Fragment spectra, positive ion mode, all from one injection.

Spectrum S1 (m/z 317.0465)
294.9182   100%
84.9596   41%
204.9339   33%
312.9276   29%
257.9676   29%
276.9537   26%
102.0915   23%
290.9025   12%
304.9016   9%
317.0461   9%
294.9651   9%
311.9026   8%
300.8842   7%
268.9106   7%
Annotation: Likely inorganic or metal-containing ion. Observed at 2.2 min.

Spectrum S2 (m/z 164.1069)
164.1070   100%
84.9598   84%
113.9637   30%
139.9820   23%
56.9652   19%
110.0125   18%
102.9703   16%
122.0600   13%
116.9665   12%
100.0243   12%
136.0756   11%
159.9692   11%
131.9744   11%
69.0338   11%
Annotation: Precursor loses C2H4 to 136.0756, C3H6 to 122.0600. Ion formula probably C10H14NO+. A better scan would help confirm this. Some main peaks are unassigned, so the spectrum may be mixed. Observed at 0.6 min.

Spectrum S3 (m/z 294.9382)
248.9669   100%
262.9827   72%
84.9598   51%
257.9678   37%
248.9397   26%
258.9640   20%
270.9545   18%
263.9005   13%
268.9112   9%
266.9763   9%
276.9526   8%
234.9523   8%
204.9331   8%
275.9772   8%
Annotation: Likely inorganic or metal-containing ion. Observed at 0.3 min.

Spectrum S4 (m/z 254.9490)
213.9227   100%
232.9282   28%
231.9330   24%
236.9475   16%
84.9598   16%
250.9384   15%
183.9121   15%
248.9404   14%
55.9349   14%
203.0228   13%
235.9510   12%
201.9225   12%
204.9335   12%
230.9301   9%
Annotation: Likely inorganic or metal-containing ion. Observed at 0.2 min.

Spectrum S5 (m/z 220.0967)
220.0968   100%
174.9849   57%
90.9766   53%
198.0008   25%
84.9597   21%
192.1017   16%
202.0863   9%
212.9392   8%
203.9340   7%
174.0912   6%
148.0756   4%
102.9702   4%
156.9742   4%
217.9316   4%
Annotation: Precursor loses H2O to 202.0863, CO to 192.1017, CH2O2 to 174.0912. Ion formula probably C12H14NO3+. A better scan would help confirm this. Some main peaks are unassigned, so the spectrum may be mixed. Observed at 1.0 min.

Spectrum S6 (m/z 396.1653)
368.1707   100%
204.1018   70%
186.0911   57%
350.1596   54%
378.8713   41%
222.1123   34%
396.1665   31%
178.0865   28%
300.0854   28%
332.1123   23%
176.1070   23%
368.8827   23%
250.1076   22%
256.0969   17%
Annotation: Precursor loses CO to 368.1707, CH2O2 to 350.1596, C6H10O4 to 250.1076. Likely formula C19H25NO8 ([M+H]+, ion C19H26NO8+). Observed at 3.3 min.

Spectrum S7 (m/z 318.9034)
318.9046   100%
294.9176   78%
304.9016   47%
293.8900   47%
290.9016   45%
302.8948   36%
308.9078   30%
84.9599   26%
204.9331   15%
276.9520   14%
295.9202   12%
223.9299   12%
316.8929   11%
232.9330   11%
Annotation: Likely inorganic or metal-containing ion. Observed at 1.7 min.

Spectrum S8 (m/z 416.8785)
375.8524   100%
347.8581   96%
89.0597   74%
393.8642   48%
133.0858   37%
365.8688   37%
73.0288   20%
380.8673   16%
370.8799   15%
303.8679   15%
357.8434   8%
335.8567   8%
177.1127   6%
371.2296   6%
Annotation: Likely inorganic or metal-containing ion. Observed at 1.9 min.

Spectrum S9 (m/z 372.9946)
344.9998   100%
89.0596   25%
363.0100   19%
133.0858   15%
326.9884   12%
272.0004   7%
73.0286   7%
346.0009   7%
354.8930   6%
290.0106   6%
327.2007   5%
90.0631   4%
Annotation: Precursor loses CO to 344.9998, CH2O2 to 326.9884. Small ions: 89.0596 C4H9O2+, 73.0286 C3H5O2+. Ranked ion formulas (unconfirmed): C14H15BrClN2O3+, score 0.21; C16H9N2O5S2+, score 0.12. Observed at 2.4 min.

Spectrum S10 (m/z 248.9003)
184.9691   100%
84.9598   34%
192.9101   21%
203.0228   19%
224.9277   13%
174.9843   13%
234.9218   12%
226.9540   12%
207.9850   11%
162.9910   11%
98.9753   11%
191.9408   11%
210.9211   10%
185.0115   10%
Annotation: Likely inorganic or metal-containing ion. Observed at 3.4 min.

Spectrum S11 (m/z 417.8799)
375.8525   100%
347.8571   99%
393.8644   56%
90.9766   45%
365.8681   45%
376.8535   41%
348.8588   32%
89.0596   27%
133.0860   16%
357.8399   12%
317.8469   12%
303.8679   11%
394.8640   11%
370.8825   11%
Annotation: Likely inorganic or metal-containing ion. Observed at 1.2 min.

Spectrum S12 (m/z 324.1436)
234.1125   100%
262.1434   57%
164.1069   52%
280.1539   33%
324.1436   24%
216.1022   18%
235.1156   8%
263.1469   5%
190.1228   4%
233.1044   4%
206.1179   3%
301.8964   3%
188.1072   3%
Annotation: Precursor loses CO2 to 280.1539. Ion formula probably C16H22NO6+. Observed at 0.7 min.

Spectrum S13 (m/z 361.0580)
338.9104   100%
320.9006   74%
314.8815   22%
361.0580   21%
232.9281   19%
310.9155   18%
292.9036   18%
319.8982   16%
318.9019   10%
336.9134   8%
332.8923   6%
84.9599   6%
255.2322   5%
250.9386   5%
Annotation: Ion formula C13H14N4NaO5S+; adduct and structure open. Another ion of the same compound would help confirm this. Some main peaks are unassigned, so the spectrum may be mixed. Observed at 3.5 min.

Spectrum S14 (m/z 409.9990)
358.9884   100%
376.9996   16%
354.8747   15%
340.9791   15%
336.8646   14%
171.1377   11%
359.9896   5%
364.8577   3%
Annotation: Ranked ion formulas (unconfirmed): C16H12NO8S2+, score 0.28. Observed at 2.7 min.

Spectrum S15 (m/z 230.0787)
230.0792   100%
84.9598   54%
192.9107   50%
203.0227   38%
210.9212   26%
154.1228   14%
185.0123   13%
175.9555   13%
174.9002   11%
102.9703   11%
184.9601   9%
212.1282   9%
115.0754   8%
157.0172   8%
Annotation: Ion formula C11H13NNaO3+; adduct and structure open. Another ion of the same compound would help confirm this. Some main peaks are unassigned, so the spectrum may be mixed. Observed at 0.5 min.

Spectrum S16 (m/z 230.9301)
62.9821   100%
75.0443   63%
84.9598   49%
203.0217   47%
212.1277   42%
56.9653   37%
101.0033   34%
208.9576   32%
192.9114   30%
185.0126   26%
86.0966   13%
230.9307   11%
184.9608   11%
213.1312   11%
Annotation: Unassigned. Observed at 0.3 min.

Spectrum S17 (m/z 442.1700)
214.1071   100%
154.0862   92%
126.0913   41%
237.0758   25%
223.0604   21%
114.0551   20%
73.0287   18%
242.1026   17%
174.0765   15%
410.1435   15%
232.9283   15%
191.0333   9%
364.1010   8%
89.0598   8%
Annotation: Precursor loses CH4O to 410.1435. Small ions: 114.0551 C5H8NO2+, 89.0598 C4H9O2+, 73.0287 C3H5O2+. Ranked ion formulas (unconfirmed): C20H28NO10+, score 0.87. Observed at 3.5 min.

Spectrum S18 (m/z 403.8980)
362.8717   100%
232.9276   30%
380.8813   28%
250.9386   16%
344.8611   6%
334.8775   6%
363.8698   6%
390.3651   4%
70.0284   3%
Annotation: Likely inorganic or metal-containing ion. Observed at 2.3 min.

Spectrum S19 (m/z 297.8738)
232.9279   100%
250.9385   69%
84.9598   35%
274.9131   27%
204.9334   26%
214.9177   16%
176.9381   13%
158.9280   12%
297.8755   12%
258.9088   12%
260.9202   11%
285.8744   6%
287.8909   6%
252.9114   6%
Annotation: Likely inorganic or metal-containing ion. Observed at 1.0 min.

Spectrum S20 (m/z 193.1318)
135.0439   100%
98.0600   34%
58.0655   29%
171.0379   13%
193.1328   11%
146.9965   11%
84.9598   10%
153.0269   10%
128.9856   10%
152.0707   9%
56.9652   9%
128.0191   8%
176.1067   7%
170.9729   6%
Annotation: Ion formula probably C11H17N2O+. This spectrum alone may not be enough to confirm it. Some main peaks are unassigned, so the spectrum may be mixed. Observed at 3.2 min.

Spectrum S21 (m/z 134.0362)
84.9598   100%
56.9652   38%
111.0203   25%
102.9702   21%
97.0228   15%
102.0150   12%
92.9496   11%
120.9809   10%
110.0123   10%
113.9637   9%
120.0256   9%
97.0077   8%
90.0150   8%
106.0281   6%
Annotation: Likely calcium adduct ion: CaC2H10N2O2+. Observed at 1.5 min.

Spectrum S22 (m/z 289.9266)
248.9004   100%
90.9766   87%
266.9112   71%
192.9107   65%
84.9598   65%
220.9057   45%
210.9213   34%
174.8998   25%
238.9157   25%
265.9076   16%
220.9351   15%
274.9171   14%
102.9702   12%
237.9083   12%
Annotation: Likely inorganic or metal-containing ion. Observed at 0.1 min.

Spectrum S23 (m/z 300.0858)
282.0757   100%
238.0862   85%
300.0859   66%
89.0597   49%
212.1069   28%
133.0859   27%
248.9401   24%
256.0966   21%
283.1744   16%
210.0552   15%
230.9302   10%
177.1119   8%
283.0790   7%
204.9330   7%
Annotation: Precursor loses H2O to 282.0757, CO2 to 256.0966. Likely formula C16H13NO5 ([M+H]+, ion C16H14NO5+). Observed at 0.8 min.

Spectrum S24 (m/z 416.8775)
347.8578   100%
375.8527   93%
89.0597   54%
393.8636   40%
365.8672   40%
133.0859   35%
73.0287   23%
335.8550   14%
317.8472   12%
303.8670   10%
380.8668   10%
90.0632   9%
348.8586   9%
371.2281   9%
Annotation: Likely inorganic or metal-containing ion. Observed at 0.5 min.

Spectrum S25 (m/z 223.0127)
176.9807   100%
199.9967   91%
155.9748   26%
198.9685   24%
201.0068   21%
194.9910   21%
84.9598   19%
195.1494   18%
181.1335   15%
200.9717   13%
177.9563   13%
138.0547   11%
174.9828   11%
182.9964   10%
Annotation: Precursor loses C2H7N to 177.9563. Observed at 1.0 min.

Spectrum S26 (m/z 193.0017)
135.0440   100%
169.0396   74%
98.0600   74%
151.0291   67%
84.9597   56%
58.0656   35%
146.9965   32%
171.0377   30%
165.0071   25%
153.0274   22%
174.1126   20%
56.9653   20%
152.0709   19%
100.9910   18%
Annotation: Likely calcium adduct ion: CaC4H9O6+. Observed at 1.3 min.

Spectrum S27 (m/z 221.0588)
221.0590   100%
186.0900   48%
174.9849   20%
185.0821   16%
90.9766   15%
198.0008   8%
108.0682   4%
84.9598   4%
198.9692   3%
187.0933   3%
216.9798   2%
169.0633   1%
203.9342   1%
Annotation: Precursor loses HCl to 185.0821. Likely formula C10H9ClN4 ([M+H]+, ion C10H10ClN4+). A better scan would help confirm this. Observed at 1.0 min.
Structure candidates for C10H9ClN4 [M+H]+, most likely first: 4-N-(5-chloropyrimidin-2-yl)benzene-1,4-diamine, Nc1ccc(Nc2ncc(Cl)cn2)cc1, p=24%; Nc1ccc(Nc2nccc(Cl)n2)cc1 (in silico), p=11%; 4-N-(6-chloropyridazin-3-yl)benzene-1,4-diamine, Nc1ccc(Nc2ccc(Cl)nn2)cc1, p=3%; something else, p=62%

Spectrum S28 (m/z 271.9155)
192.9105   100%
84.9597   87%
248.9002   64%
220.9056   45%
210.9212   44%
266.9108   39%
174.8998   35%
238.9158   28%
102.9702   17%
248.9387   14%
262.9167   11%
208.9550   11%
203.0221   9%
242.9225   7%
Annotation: Likely inorganic or metal-containing ion. Observed at 3.3 min.

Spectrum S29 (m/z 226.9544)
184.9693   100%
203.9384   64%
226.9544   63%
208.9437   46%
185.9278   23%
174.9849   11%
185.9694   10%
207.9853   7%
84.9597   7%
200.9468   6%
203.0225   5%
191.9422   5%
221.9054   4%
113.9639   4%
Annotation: Likely inorganic or metal-containing ion. Observed at 0.2 min.

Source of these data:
Acquired on: Q Exactive
Study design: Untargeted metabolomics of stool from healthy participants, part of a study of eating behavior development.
Run type: standard
Method: C18 RP-UHPLC, Q Exactive, positive mode
Project: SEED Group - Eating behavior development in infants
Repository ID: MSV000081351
